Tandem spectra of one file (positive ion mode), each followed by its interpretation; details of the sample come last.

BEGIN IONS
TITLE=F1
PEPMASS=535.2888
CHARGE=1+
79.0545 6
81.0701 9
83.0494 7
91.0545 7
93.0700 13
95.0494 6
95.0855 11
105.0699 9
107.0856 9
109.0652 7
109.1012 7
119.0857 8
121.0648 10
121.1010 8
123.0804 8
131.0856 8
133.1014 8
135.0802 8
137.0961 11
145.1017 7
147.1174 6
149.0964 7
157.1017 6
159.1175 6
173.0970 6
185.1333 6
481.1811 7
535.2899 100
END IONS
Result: C27H44NaO9+; most likely C27H44O9 as [M+Na]+. No structure assigned. Another ion of the same compound would help confirm this. RT = 574 s.
Fragment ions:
  79.0545 = C6H7+
  81.0701 = C6H9+
  83.0494 = C5H7O+
  91.0545 = C7H7+
  93.0700 = C7H9+
  95.0494 = C6H7O+
  95.0855 = C7H11+
  105.0699 = C8H9+
  107.0856 = C8H11+
  109.0652 = C7H9O+
  109.1012 = C8H13+
  119.0857 = C9H11+
  121.0648 = C8H9O+
  121.1010 = C9H13+
  123.0804 = C8H11O+
  131.0856 = C10H11+
  133.1014 = C10H13+
  135.0802 = C9H11O+
  137.0961 = C9H13O+
  145.1017 = C11H13+
  147.1174 = C11H15+
  149.0964 = C10H13O+
  157.1017 = C12H13+
  159.1175 = C12H15+
  173.0970 = C12H13O+
  185.1333 = C14H17+
  535.2899 = C27H44NaO9+ precursor

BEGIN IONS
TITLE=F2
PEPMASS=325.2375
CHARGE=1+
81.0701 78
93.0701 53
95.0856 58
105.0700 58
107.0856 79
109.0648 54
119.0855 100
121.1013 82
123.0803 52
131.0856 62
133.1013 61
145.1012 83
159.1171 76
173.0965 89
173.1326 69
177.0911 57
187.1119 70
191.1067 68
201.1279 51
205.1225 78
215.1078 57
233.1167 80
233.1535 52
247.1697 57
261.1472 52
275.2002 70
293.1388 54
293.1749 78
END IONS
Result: C19H33O4+; most likely C19H32O4 as [M+H]+. No structure assigned. RT = 576 s.
Fragment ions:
  81.0701 = C6H9+
  93.0701 = C7H9+
  95.0856 = C7H11+
  105.0700 = C8H9+
  107.0856 = C8H11+
  109.0648 = C7H9O+
  119.0855 = C9H11+
  121.1013 = C9H13+
  123.0803 = C8H11O+
  131.0856 = C10H11+
  133.1013 = C10H13+
  145.1012 = C11H13+
  159.1171 = C12H15+
  173.0965 = C12H13O+
  173.1326 = C13H17+
  177.0911 = C11H13O2+
  247.1697 = C16H23O2+ (C3H10O2 lost)
  275.2002 = C18H27O2+ (CH6O2 lost)

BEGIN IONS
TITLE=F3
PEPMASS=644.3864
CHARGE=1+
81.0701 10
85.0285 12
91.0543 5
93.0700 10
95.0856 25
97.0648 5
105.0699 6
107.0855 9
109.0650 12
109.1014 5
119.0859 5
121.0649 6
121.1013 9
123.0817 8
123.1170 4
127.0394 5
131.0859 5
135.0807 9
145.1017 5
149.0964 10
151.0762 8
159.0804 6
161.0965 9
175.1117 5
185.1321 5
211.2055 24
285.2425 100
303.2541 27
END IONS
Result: Ion formula probably C29H58NO14+. RT = 577 s.
Fragment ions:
  81.0701 = C6H9+
  85.0285 = C4H5O2+
  91.0543 = C7H7+
  93.0700 = C7H9+
  95.0856 = C7H11+
  97.0648 = C6H9O+
  105.0699 = C8H9+
  107.0855 = C8H11+
  109.0650 = C7H9O+
  109.1014 = C8H13+
  119.0859 = C9H11+
  121.0649 = C8H9O+
  121.1013 = C9H13+
  123.1170 = C9H15+
  127.0394 = C6H7O3+
  131.0859 = C10H11+
  135.0807 = C9H11O+
  145.1017 = C11H13+
  149.0964 = C10H13O+
  151.0762 = C9H11O2+
  159.0804 = C11H11O+
  161.0965 = C11H13O+
  175.1117 = C12H15O+
  185.1321 = C14H17+
  211.2055 = C14H27O+
  285.2425 = C17H33O3+
  303.2541 = C17H35O4+

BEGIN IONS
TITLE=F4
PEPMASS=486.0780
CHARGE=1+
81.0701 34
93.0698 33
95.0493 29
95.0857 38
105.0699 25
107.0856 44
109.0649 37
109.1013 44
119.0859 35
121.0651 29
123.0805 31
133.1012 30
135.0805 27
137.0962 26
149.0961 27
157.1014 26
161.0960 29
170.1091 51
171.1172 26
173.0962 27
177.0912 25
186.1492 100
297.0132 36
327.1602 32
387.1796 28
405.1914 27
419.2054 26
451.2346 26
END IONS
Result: Low-mass fragments fit 171.1172 C13H15+, 157.1014 C12H13+, 149.0961 C10H13O+, 137.0962 C9H13O+, 135.0805 C9H11O+, 133.1012 C10H13+, 123.0805 C8H11O+, 121.0651 C8H9O+, 119.0859 C9H11+, 109.1013 C8H13+, 109.0649 C7H9O+, 107.0856 C8H11+, 105.0699 C8H9+, 95.0857 C7H11+, 95.0493 C6H7O+, 93.0698 C7H9+, 81.0701 C6H9+. RT = 578 s

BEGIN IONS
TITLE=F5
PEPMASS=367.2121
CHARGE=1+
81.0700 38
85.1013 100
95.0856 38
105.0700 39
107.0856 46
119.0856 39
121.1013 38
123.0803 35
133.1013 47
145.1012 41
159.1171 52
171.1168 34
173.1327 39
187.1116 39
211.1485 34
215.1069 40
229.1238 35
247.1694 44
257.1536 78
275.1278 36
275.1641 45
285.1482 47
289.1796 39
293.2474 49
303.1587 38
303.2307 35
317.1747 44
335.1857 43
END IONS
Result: Ion formula probably C20H31O6+. RT = 578 s.
Fragment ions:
  81.0700 = C6H9+
  85.1013 = C6H13+
  95.0856 = C7H11+
  105.0700 = C8H9+
  107.0856 = C8H11+
  119.0856 = C9H11+
  121.1013 = C9H13+
  123.0803 = C8H11O+
  133.1013 = C10H13+
  145.1012 = C11H13+
  159.1171 = C12H15+
  171.1168 = C13H15+
  173.1327 = C13H17+
  187.1116 = C13H15O+
  247.1694 = C16H23O2+
  257.1536 = C17H21O2+
  275.1641 = C17H23O3+ (C3H8O3 lost)
  285.1482 = C18H21O3+ (C2H10O3 lost)
  289.1796 = C18H25O3+ (C2H6O3 lost)
  303.1587 = C18H23O4+ (C2H8O2 lost)
  317.1747 = C19H25O4+ (CH6O2 lost)
  335.1857 = C19H27O5+ (CH4O lost)

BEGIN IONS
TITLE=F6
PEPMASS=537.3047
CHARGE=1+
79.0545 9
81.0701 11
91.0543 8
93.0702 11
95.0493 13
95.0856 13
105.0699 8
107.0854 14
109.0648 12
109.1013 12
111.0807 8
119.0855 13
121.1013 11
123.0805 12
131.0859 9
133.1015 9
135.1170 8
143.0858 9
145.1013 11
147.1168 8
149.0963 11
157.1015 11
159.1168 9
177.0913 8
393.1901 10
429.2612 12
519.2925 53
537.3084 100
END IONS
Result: Ranked ion formulas (unconfirmed): C27H46NaO9+ 0.17; C28H42N4NaO5+ 0.14. Low-mass fragments fit 159.1168 C12H15+, 157.1015 C12H13+, 149.0963 C10H13O+, 147.1168 C11H15+, 145.1013 C11H13+, 143.0858 C11H11+, 135.1170 C10H15+, 133.1015 C10H13+, 131.0859 C10H11+, 123.0805 C8H11O+, 121.1013 C9H13+, 119.0855 C9H11+, 111.0807 C7H11O+, 109.1013 C8H13+, 109.0648 C7H9O+, 107.0854 C8H11+, 105.0699 C8H9+, 95.0856 C7H11+, 95.0493 C6H7O+, 93.0702 C7H9+, 91.0543 C7H7+, 81.0701 C6H9+, 79.0545 C6H7+. RT = 580 s

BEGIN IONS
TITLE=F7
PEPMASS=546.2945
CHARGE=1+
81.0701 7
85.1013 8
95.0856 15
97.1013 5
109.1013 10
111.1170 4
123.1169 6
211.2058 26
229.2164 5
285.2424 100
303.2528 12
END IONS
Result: Tentatively the lipid SQMG 14:0 (C23H44O11S, [M+NH4]+). RT = 583 s.
Fragment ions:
  81.0701 = C6H9+
  85.1013 = C6H13+
  95.0856 = C7H11+
  97.1013 = C7H13+
  109.1013 = C8H13+
  111.1170 = C8H15+
  123.1169 = C9H15+
  211.2058 = C14H27O+
  229.2164 = C14H29O2+
  285.2424 = C17H33O3+
  303.2528 = C17H35O4+

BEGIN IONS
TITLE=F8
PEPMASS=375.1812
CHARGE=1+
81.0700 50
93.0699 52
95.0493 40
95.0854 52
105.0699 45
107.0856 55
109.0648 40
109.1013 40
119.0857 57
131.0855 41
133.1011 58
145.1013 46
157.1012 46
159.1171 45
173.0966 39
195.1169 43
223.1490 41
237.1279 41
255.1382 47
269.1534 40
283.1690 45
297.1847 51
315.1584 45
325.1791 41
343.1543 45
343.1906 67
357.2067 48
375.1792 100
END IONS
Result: Ion formula probably C21H27O6+. RT = 583 s.
Fragment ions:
  81.0700 = C6H9+
  93.0699 = C7H9+
  95.0493 = C6H7O+
  95.0854 = C7H11+
  105.0699 = C8H9+
  107.0856 = C8H11+
  109.0648 = C7H9O+
  109.1013 = C8H13+
  119.0857 = C9H11+
  131.0855 = C10H11+
  133.1011 = C10H13+
  145.1013 = C11H13+
  157.1012 = C12H13+
  159.1171 = C12H15+
  173.0966 = C12H13O+
  195.1169 = C15H15+
  223.1490 = C17H19+
  237.1279 = C17H17O+
  255.1382 = C17H19O2+
  269.1534 = C18H21O2+
  283.1690 = C19H23O2+ (C2H4O4 lost)
  297.1847 = C20H25O2+ (CH2O4 lost)
  315.1584 = C19H23O4+ (C2H4O2 lost)
  343.1543 = C20H23O5+ (CH4O lost)
  375.1792 = C21H27O6+ precursor

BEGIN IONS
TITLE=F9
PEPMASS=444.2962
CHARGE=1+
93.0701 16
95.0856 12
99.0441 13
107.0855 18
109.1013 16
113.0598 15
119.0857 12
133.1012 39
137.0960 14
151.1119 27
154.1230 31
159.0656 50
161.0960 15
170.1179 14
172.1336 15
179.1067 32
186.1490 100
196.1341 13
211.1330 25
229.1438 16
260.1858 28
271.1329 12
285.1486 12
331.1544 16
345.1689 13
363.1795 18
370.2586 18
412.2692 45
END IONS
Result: Ion formula probably C23H42NO7+. RT = 588 s.
Fragment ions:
  93.0701 = C7H9+
  95.0856 = C7H11+
  99.0441 = C5H7O2+
  107.0855 = C8H11+
  109.1013 = C8H13+
  113.0598 = C6H9O2+
  119.0857 = C9H11+
  133.1012 = C10H13+
  137.0960 = C9H13O+
  151.1119 = C10H15O+
  154.1230 = C9H16NO+
  159.0656 = C7H11O4+
  161.0960 = C11H13O+
  170.1179 = C9H16NO2+
  172.1336 = C9H18NO2+
  179.1067 = C11H15O2+
  186.1490 = C10H20NO2+
  196.1341 = C11H18NO2+
  211.1330 = C12H19O3+
  229.1438 = C12H21O4+
  260.1858 = C13H26NO4+
  370.2586 = C20H36NO5+ (C3H6O2 lost)
  412.2692 = C22H38NO6+ (CH4O lost)

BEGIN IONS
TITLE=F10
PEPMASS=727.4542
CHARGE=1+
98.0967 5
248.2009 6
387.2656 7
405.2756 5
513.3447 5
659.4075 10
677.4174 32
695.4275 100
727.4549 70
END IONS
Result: Ranked ion formulas (unconfirmed): C41H63N2O9+ 0.10. Losses from the precursor: CH4O to 695.4275. RT = 589 s

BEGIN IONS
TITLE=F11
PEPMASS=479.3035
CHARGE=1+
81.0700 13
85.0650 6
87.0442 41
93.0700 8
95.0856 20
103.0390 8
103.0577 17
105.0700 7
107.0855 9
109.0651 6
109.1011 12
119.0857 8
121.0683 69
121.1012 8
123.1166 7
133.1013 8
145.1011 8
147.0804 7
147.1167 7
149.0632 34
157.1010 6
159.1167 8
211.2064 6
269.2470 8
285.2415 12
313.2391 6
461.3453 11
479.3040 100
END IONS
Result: Ranked ion formulas (unconfirmed): C24H47O7S+ 0.71. The first would be C24H46O7S as [M+H]+. Under C24H47O7S+: assigned ions: 285.2415 C17H33O3+, 269.2470 C17H33O2+, 211.2064 C14H27O+, 159.1167 C12H15+, 157.1010 C12H13+, 149.0632 C6H13O2S+, 147.1167 C11H15+, 147.0804 C10H11O+, 145.1011 C11H13+, 133.1013 C10H13+, 123.1166 C9H15+, 121.1012 C9H13+, 121.0683 C5H13OS+, 119.0857 C9H11+, 109.1011 C8H13+, 109.0651 C7H9O+, 107.0855 C8H11+, 105.0700 C8H9+, 103.0577 C5H11S+, 103.0390 C4H7O3+, 95.0856 C7H11+, 93.0700 C7H9+, 87.0442 C4H7O2+, 85.0650 C5H9O+, 81.0700 C6H9+. RT = 592 s

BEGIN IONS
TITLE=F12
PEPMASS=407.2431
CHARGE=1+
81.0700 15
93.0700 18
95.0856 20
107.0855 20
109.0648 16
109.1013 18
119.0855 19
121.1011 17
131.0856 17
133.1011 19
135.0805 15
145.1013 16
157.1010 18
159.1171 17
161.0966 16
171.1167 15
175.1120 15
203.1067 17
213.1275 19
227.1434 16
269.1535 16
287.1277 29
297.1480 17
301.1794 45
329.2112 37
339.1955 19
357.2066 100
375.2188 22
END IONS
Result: C23H35O6+; most likely C23H34O6 as [M+H]+. No structure assigned. RT = 597 s.
Fragment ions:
  81.0700 = C6H9+
  93.0700 = C7H9+
  95.0856 = C7H11+
  107.0855 = C8H11+
  109.0648 = C7H9O+
  109.1013 = C8H13+
  119.0855 = C9H11+
  121.1011 = C9H13+
  131.0856 = C10H11+
  133.1011 = C10H13+
  135.0805 = C9H11O+
  145.1013 = C11H13+
  157.1010 = C12H13+
  159.1171 = C12H15+
  161.0966 = C11H13O+
  171.1167 = C13H15+
  175.1120 = C12H15O+
  203.1067 = C13H15O2+
  213.1275 = C15H17O+
  227.1434 = C16H19O+
  301.1794 = C19H25O3+
  329.2112 = C21H29O3+ (C2H6O3 lost)
  339.1955 = C22H27O3+ (CH8O3 lost)
  357.2066 = C22H29O4+ (CH6O2 lost)

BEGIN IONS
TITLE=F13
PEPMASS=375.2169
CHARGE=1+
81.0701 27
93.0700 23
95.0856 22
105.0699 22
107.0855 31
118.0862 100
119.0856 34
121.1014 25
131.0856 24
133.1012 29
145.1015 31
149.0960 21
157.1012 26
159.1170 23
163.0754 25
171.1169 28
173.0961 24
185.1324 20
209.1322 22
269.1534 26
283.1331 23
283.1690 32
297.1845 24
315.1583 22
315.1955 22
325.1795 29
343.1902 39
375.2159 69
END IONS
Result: Ion formula C22H31O5+; adduct and structure open. RT = 597 s.
Fragment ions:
  81.0701 = C6H9+
  93.0700 = C7H9+
  95.0856 = C7H11+
  105.0699 = C8H9+
  107.0855 = C8H11+
  119.0856 = C9H11+
  121.1014 = C9H13+
  131.0856 = C10H11+
  133.1012 = C10H13+
  145.1015 = C11H13+
  149.0960 = C10H13O+
  157.1012 = C12H13+
  159.1170 = C12H15+
  163.0754 = C10H11O2+
  171.1169 = C13H15+
  173.0961 = C12H13O+
  185.1324 = C14H17+
  209.1322 = C16H17+
  269.1534 = C18H21O2+
  283.1690 = C19H23O2+ (C3H8O3 lost)
  297.1845 = C20H25O2+ (C2H6O3 lost)
  315.1583 = C19H23O4+ (C3H8O lost)
  315.1955 = C20H27O3+ (C2H4O2 lost)
  325.1795 = C21H25O3+ (CH6O2 lost)
  343.1902 = C21H27O4+ (CH4O lost)
  375.2159 = C22H31O5+ precursor
Ranked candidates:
  nigakihemiacetal A, COC1=CC(C)C2CC3OC(O)CC4C(C)(O)C(OC)C(O)C(C2(C)C1=O)C34C as [M+H-2H2O]+ (0.07)
  COC1=CC(C)C2CC3OC(=O)CC4C(C)=C(OC)CC(C2(C)C1=O)C34C as [M+H]+ (0.06)
  other (0.87)

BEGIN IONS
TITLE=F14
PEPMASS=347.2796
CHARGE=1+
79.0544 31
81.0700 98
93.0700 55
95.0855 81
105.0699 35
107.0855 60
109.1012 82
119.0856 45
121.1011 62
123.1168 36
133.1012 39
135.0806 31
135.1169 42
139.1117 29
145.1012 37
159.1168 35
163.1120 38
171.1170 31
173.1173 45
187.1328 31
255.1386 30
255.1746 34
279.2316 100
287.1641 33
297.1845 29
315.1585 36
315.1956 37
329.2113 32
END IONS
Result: Ion formula probably C19H39O5+. RT = 600 s.
Fragment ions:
  79.0544 = C6H7+
  81.0700 = C6H9+
  93.0700 = C7H9+
  95.0855 = C7H11+
  105.0699 = C8H9+
  107.0855 = C8H11+
  109.1012 = C8H13+
  119.0856 = C9H11+
  121.1011 = C9H13+
  123.1168 = C9H15+
  133.1012 = C10H13+
  135.0806 = C9H11O+
  135.1169 = C10H15+
  139.1117 = C9H15O+
  145.1012 = C11H13+
  159.1168 = C12H15+
  163.1120 = C11H15O+
  171.1170 = C13H15+
  173.1173 = C9H17O3+
  187.1328 = C10H19O3+
  279.2316 = C18H31O2+ (CH8O3 lost)

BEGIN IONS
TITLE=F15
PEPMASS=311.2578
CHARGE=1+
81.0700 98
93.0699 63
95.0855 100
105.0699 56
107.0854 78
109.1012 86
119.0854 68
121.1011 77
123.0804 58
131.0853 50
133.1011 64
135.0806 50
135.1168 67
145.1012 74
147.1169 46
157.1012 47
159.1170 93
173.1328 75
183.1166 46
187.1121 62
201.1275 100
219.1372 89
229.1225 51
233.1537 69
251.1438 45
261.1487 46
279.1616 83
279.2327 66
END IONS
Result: Ion formula probably C19H35O3+. RT = 600 s.
Fragment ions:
  81.0700 = C6H9+
  93.0699 = C7H9+
  95.0855 = C7H11+
  105.0699 = C8H9+
  107.0854 = C8H11+
  109.1012 = C8H13+
  119.0854 = C9H11+
  121.1011 = C9H13+
  123.0804 = C8H11O+
  131.0853 = C10H11+
  133.1011 = C10H13+
  135.0806 = C9H11O+
  135.1168 = C10H15+
  145.1012 = C11H13+
  147.1169 = C11H15+
  157.1012 = C12H13+
  159.1170 = C12H15+
  279.2327 = C18H31O2+ (CH4O lost)

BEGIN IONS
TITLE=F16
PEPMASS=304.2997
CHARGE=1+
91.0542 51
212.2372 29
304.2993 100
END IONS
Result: Benzododecinium, CCCCCCCCCCCC[N+](C)(C)Cc1ccccc1 or a close isomer (C21H38N, [M]+). Likely class: Benzene and substituted derivatives. RT = 601 s.
Fragment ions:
  91.0542 = C7H7+
  212.2372 = C14H30N+ (C7H8 lost)
  304.2993 = C21H38N+ precursor
Ranked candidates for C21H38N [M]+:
  Benzododecinium, CCCCCCCCCCCC[N+](C)(C)Cc1ccccc1 (0.97)
  other (0.03)

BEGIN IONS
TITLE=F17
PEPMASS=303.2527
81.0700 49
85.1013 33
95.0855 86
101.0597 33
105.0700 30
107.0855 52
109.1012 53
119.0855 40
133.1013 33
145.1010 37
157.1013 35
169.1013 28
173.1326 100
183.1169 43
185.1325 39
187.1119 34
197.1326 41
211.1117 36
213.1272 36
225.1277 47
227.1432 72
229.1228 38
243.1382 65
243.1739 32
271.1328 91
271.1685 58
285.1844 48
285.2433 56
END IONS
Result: C17H35O4+; most likely C17H34O4 as [M+H]+. No structure assigned. RT = 605 s

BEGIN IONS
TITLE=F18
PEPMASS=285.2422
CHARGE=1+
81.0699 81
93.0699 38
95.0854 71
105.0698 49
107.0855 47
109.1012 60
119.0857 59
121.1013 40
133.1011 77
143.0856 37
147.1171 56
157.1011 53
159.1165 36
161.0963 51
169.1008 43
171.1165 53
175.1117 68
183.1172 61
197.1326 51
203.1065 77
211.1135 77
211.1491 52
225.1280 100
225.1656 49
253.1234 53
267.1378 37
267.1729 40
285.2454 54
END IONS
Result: Ion formula probably C17H33O3+. This scan alone may not settle the call. RT = 606 s

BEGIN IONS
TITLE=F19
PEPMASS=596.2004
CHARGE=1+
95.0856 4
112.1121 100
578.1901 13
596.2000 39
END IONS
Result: Ranked ion formulas (unconfirmed): C31H31N3NaO8+ 0.59. The first would be C31H31N3O8 as [M+Na]+. Under C31H31N3NaO8+: fragments: 578.1901 C31H29N3NaO7+, 112.1121 C7H14N+, 95.0856 C7H11+. Losses from the precursor: H2O to 578.1901. RT = 608 s

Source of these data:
Source given for the study: environmental samples
Mass spectrometer: Q Exactive
Study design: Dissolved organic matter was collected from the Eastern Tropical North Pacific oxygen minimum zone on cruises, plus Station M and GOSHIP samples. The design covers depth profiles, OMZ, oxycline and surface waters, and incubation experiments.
Extract: solid phase extraction (PPL), methanol
Method: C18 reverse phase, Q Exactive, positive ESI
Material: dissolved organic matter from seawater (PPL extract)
Study: Lab ETNP 2017 and 2018
Accession: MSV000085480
